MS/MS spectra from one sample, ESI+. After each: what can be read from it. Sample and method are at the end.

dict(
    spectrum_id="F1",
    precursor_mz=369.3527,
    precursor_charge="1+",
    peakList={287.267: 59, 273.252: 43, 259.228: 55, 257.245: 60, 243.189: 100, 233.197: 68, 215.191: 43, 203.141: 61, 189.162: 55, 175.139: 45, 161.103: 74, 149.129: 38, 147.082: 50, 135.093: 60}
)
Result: The ion is C27H45+. This scan alone may not settle the call. Much of the strong signal is not assigned to this ion. RT 1779 s.

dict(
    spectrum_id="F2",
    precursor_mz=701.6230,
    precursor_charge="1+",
    peakList={701.623: (81, "C47H82NaO2+ (precursor)"), 369.353: (26, "C27H45+"), 333.278: (100, "C20H38NaO2+"), 243.212: 3, 175.149: (4, "C13H19+"), 161.133: (8, "C12H17+"), 149.133: (4, "C11H17+"), 147.117: (7, "C11H15+"), 135.117: (6, "C10H15+"), 109.102: (5, "C8H13+"), 95.086: (4, "C7H11+")}
)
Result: A weak lead: CE 20:1, C47H82O2, [M+Na]+. Confidence 0.58. RT 1779 s.

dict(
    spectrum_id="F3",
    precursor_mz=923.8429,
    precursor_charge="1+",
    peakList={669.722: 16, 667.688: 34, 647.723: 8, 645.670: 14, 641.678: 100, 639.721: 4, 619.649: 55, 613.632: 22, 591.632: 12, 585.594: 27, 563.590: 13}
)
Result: Best ion formula, uncertain: C59H112NaO5+. Another ion of the same compound would help confirm this. RT 1789 s.

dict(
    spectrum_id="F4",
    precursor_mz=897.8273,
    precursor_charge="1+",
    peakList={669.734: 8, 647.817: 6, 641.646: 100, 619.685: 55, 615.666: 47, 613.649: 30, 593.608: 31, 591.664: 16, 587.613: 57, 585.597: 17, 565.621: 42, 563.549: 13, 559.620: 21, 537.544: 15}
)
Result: Best ion formula, uncertain: C57H110NaO5+. Another ion of the same compound would help confirm this. RT 1791 s.

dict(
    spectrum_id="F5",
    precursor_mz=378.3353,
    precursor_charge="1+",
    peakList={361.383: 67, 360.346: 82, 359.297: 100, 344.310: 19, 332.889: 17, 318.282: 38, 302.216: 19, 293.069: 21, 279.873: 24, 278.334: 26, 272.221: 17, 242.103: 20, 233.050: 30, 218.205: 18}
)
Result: The ion is C22H45NNaO2+. Another ion of the same compound would help confirm this. Much of the strong signal is not assigned to this ion. RT 1792 s.

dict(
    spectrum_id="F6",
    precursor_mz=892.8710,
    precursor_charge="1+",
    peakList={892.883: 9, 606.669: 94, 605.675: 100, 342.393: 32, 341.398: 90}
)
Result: Best ion formula, uncertain: C57H114NO5+. This scan alone may not settle the call. RT 1794 s.

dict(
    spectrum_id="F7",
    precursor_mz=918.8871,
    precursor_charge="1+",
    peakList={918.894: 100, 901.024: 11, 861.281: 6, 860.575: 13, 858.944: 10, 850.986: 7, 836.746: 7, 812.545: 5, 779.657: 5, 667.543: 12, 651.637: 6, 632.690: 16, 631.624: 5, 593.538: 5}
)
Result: Best ion formula, uncertain: C59H116NO5+. This scan alone may not settle the call. RT 1794 s.

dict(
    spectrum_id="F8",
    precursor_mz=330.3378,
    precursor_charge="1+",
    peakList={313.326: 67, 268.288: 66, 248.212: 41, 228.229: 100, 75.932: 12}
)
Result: The ion is C20H44NO2+. Much of the strong signal is not assigned to this ion. RT 1796 s.

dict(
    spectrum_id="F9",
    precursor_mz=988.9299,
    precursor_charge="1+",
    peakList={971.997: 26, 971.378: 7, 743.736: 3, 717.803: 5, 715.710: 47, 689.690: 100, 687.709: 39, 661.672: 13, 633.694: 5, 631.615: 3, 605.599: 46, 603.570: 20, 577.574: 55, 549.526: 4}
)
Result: Best ion formula, uncertain: C63H122NO6+. RT 1796 s.

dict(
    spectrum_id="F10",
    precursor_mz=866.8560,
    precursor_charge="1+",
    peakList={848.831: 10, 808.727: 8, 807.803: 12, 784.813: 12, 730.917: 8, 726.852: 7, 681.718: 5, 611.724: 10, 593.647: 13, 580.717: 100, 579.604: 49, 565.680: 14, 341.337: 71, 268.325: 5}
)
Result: Best ion formula, uncertain: C55H112NO5+. This scan alone may not settle the call. RT 1798 s.

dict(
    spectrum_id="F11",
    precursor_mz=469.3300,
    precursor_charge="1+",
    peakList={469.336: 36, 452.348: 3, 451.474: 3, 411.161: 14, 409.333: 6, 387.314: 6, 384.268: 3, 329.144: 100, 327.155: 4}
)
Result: Best ion formula, uncertain: C28H46NaO4+. This scan alone may not settle the call. Much of the strong signal is not assigned to this ion. RT 1799 s.

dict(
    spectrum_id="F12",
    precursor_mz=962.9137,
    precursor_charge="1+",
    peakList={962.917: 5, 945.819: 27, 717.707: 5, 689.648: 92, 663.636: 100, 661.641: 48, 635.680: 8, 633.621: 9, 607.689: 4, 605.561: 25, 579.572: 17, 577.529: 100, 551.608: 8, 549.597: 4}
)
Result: The ion is C61H120NO6+. RT 1800 s.

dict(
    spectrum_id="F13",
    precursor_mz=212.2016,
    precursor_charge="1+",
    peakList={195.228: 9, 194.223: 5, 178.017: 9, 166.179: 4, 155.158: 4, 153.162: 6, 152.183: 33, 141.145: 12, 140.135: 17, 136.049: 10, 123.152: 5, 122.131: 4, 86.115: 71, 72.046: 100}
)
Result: Best ion formula, uncertain: C13H26NO+. Much of the strong signal is not assigned to this ion. RT 1801 s.

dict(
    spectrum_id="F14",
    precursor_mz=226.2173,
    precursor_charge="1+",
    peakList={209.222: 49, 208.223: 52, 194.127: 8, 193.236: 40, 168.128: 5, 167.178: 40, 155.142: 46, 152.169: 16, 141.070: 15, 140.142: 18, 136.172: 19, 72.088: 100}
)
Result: Best ion formula, uncertain: C14H28NO+. This scan alone may not settle the call. Much of the strong signal is not assigned to this ion. RT 1801 s.

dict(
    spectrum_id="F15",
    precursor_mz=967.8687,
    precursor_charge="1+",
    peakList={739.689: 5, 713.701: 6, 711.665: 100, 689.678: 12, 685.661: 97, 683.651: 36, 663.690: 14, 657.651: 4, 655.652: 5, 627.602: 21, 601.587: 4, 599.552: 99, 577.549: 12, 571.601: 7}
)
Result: The ion is C61H116NaO6+. Another ion of the same compound would help confirm this. RT 1803 s.

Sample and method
Organism: Homo sapiens
Mass spectrometer: LTQ Orbitrap Velos
Strain: HEK293T
Time: 48 h
Treatment: viral protein orf6 plasmid
Material: cells
Dataset: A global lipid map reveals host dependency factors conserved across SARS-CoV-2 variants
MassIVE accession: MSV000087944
